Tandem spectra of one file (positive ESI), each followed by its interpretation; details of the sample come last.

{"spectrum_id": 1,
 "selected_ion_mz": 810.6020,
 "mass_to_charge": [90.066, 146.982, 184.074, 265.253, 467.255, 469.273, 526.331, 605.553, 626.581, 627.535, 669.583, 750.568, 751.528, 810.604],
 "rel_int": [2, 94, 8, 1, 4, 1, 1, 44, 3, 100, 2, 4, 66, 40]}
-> Likely the lipid PC 36:1 (C44H86NO8P, [M+Na]+). This scan alone may not settle the call. Retention 1347 s.
Fragment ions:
- 810.604 = precursor
- 751.528 = C41H77NaO8P+ (C3H9N lost)
- 627.535 = C39H72NaO4+
- 467.255 = C23H41NaO6P+
- 146.982 = C2H5NaO4P+

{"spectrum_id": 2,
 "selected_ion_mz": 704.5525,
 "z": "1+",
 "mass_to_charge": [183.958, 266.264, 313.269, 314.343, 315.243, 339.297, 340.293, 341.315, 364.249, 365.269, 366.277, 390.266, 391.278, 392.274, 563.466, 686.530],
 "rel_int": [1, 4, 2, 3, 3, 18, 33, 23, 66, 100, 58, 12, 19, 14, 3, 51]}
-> Tentative composition C39H77NO7P+. What was isolated is the M+2 isotope of that ion. Retention 1314 s.

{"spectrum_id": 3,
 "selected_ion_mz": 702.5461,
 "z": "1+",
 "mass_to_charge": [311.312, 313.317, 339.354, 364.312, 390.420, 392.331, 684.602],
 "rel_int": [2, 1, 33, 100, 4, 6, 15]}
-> The ion is C39H77NO7P+. Class: Glycerophospholipids. This scan alone may not settle the call. Retention 1318 s.
Fragment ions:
- 392.331 = C21H47NO3P+

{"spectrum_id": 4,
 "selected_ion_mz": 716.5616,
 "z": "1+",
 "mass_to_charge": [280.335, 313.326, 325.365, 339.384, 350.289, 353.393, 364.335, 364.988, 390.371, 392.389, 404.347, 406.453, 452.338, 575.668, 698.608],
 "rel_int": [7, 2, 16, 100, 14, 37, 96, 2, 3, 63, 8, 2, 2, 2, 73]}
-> Tentative composition C40H79NO7P+. This scan alone may not settle the call. Retention 1355 s.

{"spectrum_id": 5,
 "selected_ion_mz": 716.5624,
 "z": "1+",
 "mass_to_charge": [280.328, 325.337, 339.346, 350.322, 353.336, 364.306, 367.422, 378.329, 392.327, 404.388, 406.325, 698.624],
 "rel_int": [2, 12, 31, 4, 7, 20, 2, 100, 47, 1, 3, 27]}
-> Tentative composition C40H79NO7P+. This scan alone may not settle the call. Retention 1364 s.

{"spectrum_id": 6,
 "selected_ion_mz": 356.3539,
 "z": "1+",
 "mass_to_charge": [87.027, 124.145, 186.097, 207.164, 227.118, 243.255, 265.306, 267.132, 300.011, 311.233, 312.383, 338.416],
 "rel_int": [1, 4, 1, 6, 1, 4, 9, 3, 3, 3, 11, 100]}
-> The ion is C22H46NO2+. Some main peaks are unassigned, so the spectrum may be mixed. Retention 1345 s.

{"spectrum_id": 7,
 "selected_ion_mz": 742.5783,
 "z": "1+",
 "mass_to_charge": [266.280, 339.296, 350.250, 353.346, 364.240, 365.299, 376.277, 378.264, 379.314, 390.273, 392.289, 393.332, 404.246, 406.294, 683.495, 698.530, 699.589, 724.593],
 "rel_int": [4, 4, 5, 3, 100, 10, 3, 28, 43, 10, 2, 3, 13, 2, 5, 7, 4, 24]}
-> Tentative composition C42H81NO7P+. Class: Glycerophospholipids. Retention 1366 s.
Fragment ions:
- 350.250 = C24H32NO+

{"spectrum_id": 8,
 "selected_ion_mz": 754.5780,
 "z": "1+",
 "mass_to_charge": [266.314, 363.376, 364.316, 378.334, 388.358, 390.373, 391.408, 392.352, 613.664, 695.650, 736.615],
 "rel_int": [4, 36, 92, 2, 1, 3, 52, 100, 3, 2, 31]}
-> The ion is C43H81NO7P+. This scan alone may not settle the call. Retention 1363 s.

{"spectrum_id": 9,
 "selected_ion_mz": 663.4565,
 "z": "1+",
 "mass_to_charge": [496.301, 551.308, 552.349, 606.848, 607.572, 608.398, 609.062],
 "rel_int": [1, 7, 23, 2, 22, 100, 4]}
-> The ion is C42H64O4P+. This scan alone may not settle the call. Retention 1287 s.

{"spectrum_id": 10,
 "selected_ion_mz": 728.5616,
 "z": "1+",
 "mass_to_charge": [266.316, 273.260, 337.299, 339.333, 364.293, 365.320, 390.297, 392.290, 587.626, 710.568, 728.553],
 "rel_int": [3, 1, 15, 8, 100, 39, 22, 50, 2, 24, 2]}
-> The ion is C41H79NO7P+. This scan alone may not settle the call. Retention 1343 s.

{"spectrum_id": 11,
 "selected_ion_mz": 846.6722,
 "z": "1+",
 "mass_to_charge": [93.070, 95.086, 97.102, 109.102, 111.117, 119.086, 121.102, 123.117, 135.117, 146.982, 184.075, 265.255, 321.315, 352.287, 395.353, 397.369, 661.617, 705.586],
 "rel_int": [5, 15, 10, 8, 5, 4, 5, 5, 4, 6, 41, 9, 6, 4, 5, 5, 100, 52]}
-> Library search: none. Formula: undetermined. Low-mass fragments fit 123.117 C9H15+, 109.102 C8H13+, 97.102 C7H13+, 95.086 C7H11+. Retention 1343 s.

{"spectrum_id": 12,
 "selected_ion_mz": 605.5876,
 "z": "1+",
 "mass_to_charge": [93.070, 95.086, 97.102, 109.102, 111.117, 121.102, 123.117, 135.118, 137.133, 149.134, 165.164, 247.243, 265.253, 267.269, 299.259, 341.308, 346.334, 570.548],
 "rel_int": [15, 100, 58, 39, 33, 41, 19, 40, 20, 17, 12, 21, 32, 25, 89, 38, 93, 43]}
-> Likely inorganic or metal-containing ion. This scan alone may not settle the call. Retention 1370 s.

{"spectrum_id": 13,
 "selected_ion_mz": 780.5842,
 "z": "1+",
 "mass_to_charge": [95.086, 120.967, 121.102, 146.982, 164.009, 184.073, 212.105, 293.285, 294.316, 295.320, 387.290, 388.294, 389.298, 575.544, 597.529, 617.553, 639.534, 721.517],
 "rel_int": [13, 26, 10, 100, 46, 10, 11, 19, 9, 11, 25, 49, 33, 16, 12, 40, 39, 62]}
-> Tentative composition C45H81NO7P+. What was isolated is the M+2 isotope of that ion. Retention 1326 s.

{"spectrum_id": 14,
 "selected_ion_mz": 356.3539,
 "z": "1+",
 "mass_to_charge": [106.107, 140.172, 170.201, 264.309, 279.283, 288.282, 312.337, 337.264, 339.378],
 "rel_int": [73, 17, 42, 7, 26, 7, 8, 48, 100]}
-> The ion is C22H46NO2+. Retention 1368 s.

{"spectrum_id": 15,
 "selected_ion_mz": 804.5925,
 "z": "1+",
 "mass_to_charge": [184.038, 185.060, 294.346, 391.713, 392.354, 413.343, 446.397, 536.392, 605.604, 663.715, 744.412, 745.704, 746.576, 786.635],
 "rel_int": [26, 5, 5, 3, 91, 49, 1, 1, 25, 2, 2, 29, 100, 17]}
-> The ion is C47H83NO7P+. Class: Glycerophospholipids. This scan alone may not settle the call. Retention 1352 s.
Fragment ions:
- 605.604 = C44H77+
- 413.343 = C28H45O2+
- 392.354 = C25H46NO2+
- 184.038 = C4H11NO5P+

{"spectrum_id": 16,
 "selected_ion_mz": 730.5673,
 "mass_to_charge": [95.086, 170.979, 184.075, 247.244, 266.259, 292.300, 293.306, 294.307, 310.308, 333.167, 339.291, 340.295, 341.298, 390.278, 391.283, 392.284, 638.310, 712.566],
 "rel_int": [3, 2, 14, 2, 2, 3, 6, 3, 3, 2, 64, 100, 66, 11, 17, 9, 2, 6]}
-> Tentative composition C41H79NO7P+. What was isolated is the M+2 isotope of that ion. Retention 1322 s.

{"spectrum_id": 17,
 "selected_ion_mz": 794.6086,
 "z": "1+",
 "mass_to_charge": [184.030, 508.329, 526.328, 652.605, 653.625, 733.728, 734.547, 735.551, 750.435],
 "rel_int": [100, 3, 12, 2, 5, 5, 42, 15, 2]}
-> Tentative composition C46H85NO7P+. Class: Glycerophospholipids. This scan alone may not settle the call. Retention 1300 s.
Fragment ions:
- 653.625 = C45H81O2+
- 184.030 = C8H9O3P+•

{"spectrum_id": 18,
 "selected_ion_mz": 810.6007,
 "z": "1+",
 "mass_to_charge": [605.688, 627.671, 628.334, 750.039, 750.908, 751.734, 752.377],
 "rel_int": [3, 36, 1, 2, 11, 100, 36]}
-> Tentative composition C44H86NNaO8P+. This scan alone may not settle the call. Some main peaks are unassigned, so the spectrum may be mixed. Retention 1330 s.

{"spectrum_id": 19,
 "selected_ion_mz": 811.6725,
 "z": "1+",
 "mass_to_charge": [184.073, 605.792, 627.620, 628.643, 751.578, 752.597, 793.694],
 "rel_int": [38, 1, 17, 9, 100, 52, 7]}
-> The ion is C47H92N2O6P+. Class: Sphingolipids. This scan alone may not settle the call. Retention 1346 s.
Fragment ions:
- 752.597 = C44H83NO6P+ (C3H9N lost)
- 628.643 = C43H82NO+
- 627.620 = C42H79N2O+
- 184.073 = C5H15NO4P+

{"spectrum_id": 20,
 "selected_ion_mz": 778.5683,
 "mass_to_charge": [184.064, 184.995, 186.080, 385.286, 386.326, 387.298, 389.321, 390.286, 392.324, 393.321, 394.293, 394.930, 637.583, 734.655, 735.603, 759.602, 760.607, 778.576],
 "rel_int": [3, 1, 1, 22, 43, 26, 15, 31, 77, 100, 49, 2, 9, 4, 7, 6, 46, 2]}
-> Tentative composition C45H79NO7P+. What was isolated is the M+2 isotope of that ion. Retention 1298 s.

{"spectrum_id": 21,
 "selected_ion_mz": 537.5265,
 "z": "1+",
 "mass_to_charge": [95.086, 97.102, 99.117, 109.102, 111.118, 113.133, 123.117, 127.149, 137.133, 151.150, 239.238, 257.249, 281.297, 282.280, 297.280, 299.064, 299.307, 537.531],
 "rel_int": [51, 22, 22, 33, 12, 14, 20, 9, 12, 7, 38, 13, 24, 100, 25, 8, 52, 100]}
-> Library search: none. Formula: undetermined. Low-mass fragments fit 137.133 C10H17+, 127.149 C9H19+, 123.117 C9H15+, 113.133 C8H17+, 111.118 C8H15+, 109.102 C8H13+, 99.117 C7H15+, 97.102 C7H13+, 95.086 C7H11+. Retention 1364 s.

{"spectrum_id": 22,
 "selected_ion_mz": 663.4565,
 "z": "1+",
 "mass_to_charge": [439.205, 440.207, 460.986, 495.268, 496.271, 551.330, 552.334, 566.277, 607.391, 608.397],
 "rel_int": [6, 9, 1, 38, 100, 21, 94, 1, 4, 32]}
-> [M+H]+ of C42H63O4P, probably Tris(2,4-di-tert-butylphenyl)phosphate, CC(C)(C)c1ccc(OP(=O)(Oc2ccc(C(C)(C)C)cc2C(C)(C)C)Oc2ccc(C(C)(C)C)cc2C(C)(C)C)c(C(C)(C)C)c1. Retention 1287 s.

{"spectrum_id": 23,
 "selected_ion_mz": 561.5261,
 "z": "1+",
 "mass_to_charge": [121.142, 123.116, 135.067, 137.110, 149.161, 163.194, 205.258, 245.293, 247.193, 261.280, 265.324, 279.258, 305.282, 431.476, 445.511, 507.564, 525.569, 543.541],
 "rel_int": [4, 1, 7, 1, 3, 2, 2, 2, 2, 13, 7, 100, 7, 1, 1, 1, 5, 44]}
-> Tentative composition C37H69O3+. This scan alone may not settle the call. Some main peaks are unassigned, so the spectrum may be mixed. Retention 1316 s.

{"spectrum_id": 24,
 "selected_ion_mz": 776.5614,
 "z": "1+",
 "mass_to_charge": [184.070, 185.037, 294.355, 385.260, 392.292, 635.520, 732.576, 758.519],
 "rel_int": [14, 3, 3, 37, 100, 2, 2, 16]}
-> Tentative composition C45H79NO7P+. This scan alone may not settle the call. Retention 1297 s.

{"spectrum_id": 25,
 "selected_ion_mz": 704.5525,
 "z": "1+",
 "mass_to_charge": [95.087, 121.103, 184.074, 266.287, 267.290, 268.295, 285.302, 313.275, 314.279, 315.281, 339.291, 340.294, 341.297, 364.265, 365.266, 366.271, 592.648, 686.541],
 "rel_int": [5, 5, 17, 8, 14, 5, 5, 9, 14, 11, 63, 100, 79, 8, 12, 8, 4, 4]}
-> Tentative composition C39H77NO7P+. What was isolated is the M+2 isotope of that ion. Retention 1313 s.

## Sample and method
Source: Homo sapiens
Acquired on: LTQ Orbitrap Velos
Material: cells
Time: 48 h
Strain: HEK293T
Data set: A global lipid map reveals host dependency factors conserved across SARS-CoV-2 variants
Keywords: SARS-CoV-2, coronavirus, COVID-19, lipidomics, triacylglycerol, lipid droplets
